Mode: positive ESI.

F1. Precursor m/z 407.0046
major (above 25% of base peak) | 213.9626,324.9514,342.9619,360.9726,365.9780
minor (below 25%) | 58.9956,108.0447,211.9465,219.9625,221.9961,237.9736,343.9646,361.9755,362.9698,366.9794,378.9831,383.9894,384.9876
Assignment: Reads as inorganic or metal-containing ion. (p = 0.80). Retention time: 151 s.

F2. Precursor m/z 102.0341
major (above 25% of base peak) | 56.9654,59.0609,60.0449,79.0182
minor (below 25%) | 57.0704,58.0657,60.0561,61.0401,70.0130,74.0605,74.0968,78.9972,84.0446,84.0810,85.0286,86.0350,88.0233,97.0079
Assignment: No confident match or formula. Retention time: 193 s.

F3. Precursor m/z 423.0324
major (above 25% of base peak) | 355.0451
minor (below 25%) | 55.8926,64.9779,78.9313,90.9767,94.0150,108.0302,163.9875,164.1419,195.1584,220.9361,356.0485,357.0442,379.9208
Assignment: Reads as inorganic or metal-containing ion. (p = 0.80). Retention time: 205 s.

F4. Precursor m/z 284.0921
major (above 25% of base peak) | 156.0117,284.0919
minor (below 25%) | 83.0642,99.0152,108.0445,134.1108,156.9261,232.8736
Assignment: Best ion formula, uncertain: C16H14NO4+. This ion alone may not settle the call. Retention time: 213 s.

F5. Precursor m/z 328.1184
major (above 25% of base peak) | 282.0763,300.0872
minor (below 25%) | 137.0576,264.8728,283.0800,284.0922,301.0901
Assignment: Precursor loses C2H4 to 300.0872, C2H6O to 282.0763. Ranked ion formulas (unconfirmed): C18H18NO5+, score 0.85. The first would be C18H17NO5 as [M+H]+. Assuming C18H18NO5+: assigned ions: 300.0872 C16H14NO5+, 284.0922 C16H14NO4+, 282.0763 C16H12NO4+. Retention time: 220 s.

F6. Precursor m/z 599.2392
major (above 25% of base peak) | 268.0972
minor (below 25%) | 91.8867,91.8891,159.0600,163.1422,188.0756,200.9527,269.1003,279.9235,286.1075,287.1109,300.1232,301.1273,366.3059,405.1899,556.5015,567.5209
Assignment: Best ion formula, uncertain: C34H35N2O8+. (p = 0.60). Retention time: 260 s.
Annotated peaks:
- 300.1232 C17H18NO4+
- 286.1075 C16H16NO4+
- 268.0972 C16H14NO3+

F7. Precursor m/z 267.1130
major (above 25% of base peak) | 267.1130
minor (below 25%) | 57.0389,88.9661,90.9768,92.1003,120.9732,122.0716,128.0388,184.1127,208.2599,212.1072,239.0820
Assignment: Best ion formula, uncertain: C16H15N2O2+. Retention time: 270 s.

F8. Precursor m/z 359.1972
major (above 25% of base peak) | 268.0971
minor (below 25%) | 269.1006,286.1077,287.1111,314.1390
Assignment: Best ion formula, uncertain: C20H27N2O4+. Much of the strong signal is not assigned to this ion. Retention time: 278 s.

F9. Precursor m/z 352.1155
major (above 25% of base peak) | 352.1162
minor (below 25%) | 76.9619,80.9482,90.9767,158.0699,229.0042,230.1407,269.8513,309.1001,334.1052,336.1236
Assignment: The ion is C18H19NNaO5+. This ion alone may not settle the call. Retention time: 284 s.

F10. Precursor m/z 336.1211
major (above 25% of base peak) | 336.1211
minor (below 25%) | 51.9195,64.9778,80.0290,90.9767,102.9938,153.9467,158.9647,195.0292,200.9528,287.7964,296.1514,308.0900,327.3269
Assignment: The ion is C18H19NNaO4+. This ion alone may not settle the call. Retention time: 298 s.

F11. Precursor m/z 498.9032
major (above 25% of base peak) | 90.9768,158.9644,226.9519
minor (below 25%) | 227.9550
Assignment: Likely salt cluster ion: C7H3O10F6Na6+. (p = 0.96). Retention time: 457 s.

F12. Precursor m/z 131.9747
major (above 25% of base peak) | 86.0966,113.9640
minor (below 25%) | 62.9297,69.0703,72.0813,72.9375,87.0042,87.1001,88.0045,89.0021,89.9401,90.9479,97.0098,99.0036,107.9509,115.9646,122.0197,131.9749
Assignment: Likely iron adduct ion: FeC2H6NO2+. (p = 0.97). Retention time: 522 s.

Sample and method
Acquired on: Q Exactive
Method: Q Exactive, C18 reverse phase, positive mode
Run type: pooled QC
Project: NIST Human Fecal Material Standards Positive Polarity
Tags: Fecal, Stool, Omnivore Fecal Material, Vegan Fecal Material
Repository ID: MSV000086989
